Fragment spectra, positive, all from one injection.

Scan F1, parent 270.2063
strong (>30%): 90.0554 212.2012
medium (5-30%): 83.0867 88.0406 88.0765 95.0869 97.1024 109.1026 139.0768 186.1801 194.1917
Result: Ranked ion formulas (unconfirmed): C15H28NO3+ (52% of fragment height). The first would be C15H27NO3 as [M+H]+. Under C15H28NO3+: assigned ions: 212.2012 C13H26NO+, 194.1917 C13H24N+, 139.0768 C8H11O2+, 97.1024 C7H13+, 90.0554 C3H8NO2+, 88.0765 C4H10NO+, 88.0406 C3H6NO2+, 83.0867 C6H11+. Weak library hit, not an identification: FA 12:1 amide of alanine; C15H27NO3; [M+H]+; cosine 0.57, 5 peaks. tR 16 s.

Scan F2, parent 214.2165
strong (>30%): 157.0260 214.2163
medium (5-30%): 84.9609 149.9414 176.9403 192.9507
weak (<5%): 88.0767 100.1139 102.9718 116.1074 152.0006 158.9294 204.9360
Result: Tentative composition C13H28NO+. Another ion of the same compound would help confirm this. tR 145 s.

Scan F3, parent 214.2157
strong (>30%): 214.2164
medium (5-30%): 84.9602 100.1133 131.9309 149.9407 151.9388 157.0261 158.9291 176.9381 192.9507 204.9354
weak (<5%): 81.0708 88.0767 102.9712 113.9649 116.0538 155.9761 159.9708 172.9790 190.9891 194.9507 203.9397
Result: Small ions: 88.0767 C4H10NO+. tR 483 s.

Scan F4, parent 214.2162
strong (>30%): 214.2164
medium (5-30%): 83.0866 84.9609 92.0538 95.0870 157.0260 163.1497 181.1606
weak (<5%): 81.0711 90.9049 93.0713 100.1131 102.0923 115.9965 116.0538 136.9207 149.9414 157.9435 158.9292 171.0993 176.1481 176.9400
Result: Small ions: 102.0923 C5H12NO+, 100.1131 C6H14N+. tR 206 s.

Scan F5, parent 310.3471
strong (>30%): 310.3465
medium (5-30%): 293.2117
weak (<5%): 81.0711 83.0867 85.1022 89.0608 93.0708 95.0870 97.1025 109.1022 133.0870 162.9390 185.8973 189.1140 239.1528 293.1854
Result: Small ions: 109.1022 C8H13+, 93.0708 C7H9+. tR 309 s.

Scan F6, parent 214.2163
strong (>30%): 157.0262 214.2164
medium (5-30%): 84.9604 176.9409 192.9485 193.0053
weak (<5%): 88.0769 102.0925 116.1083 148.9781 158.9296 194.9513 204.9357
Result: Tentative composition C13H28NO+. This spectrum alone may not be enough to confirm it. tR 525 s.

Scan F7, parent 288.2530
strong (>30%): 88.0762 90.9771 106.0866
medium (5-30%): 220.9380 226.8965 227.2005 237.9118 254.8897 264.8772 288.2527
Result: [M+H]+ of C16H33NO3; probably Lauryl diethanolamide, CCCCCCCCCCCC(=O)N(CCO)CCO or a near isomer. Class: Fatty Acyls. tR 42 s.
Peak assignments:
  88.0762: C4H10NO+
  106.0866: C4H12NO2+
  227.2005: C14H27O2+
  288.2527: C16H34NO3+ (precursor)
Ranked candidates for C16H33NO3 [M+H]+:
  Lauryl diethanolamide, CCCCCCCCCCCC(=O)N(CCO)CCO 0.40
  not listed 0.60

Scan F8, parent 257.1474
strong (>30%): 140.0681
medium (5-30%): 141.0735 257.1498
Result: Composition C10H22N2NaO4+; not identified further. A better scan would help confirm this. tR 163 s.
Peak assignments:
  140.0681: C5H11NNaO2+
  257.1498: C10H22N2NaO4+ (precursor)

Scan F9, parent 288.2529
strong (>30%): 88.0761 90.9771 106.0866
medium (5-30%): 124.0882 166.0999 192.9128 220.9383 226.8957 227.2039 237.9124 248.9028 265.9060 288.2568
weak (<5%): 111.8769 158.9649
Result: [M+H]+ of C16H33NO3; probably Lauryl diethanolamide, CCCCCCCCCCCC(=O)N(CCO)CCO or a near isomer. Class: Fatty Acyls. tR 92 s.
Peak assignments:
  88.0761: C4H10NO+
  106.0866: C4H12NO2+
  288.2568: C16H34NO3+ (precursor)
Ranked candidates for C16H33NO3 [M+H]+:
  Lauryl diethanolamide, CCCCCCCCCCCC(=O)N(CCO)CCO 0.39
  not listed 0.61

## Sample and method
Listed for the study as a whole: Homo sapiens, environmental samples
Mass spectrometer: Orbitrap (Q-Exactive)
Preparation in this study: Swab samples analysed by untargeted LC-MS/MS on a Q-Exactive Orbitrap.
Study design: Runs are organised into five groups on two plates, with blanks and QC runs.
Material: swab
